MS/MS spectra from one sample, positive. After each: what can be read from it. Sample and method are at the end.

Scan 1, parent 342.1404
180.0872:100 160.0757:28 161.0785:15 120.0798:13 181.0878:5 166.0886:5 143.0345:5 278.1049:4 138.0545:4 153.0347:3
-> Precursor loses C6H10O5 to 180.0872. Best ion formula, uncertain: C12H24NO10+. A better scan would help confirm this. Eluted at 0.5 min.

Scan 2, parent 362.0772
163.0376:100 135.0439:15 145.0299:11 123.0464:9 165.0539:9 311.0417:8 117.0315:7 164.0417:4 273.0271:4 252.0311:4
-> Not annotated. Eluted at 1.3 min.

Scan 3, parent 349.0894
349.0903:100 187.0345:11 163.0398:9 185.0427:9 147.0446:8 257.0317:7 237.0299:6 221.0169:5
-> Best ion formula, uncertain: C15H18NaO8+. Eluted at 1.9 min.

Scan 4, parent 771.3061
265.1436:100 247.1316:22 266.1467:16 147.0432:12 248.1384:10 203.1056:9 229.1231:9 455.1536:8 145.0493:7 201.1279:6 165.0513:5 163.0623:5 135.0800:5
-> Fragments: 455.1536 C21H27O11+, 265.1436 C15H21O4+, 247.1316 C15H19O3+, 229.1231 C15H17O2+, 203.1056 C13H15O2+, 147.0432 C9H7O2+. Best ion formula, uncertain: C36H51O18+. Eluted at 1.9 min.

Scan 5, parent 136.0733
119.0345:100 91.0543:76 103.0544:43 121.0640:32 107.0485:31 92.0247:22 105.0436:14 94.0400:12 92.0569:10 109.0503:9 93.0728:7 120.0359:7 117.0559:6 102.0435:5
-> No confident match or formula. Eluted at 0.3 min.

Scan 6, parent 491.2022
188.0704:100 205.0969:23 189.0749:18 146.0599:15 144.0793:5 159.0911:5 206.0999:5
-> Formula candidates: C24H31N2O9+ 0.55. Assuming C24H31N2O9+: peaks explained: 205.0969 C11H13N2O2+, 188.0704 C11H10NO2+. Eluted at 0.9 min.

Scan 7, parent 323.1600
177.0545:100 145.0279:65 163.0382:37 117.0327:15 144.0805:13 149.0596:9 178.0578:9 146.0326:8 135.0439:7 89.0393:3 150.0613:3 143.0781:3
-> Fragment formulas: 177.0545 C10H9O3+, 145.0279 C9H5O2+. Ion C16H23N2O5+, likely [M+H]+ of C16H22N2O5; structure open. Eluted at 1.4 min.

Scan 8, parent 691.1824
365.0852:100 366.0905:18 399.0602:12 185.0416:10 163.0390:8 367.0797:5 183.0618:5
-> Formula candidates: C30H36NaO17+ 0.60. The first would be C30H36O17 as [M+Na]+. Assuming C30H36NaO17+: peaks explained: 399.0602 C9H19O17+, 185.0416 C6H10NaO5+, 183.0618 C7H12NaO4+, 163.0390 C9H7O3+. Eluted at 1.1 min.

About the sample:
Source given for the study: food metagenome
Acquired on: maXis
Method: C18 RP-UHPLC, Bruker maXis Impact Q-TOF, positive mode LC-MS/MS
Material: food and beverage
Extract: ethanol
Study: Global Foodomics dataset 3500
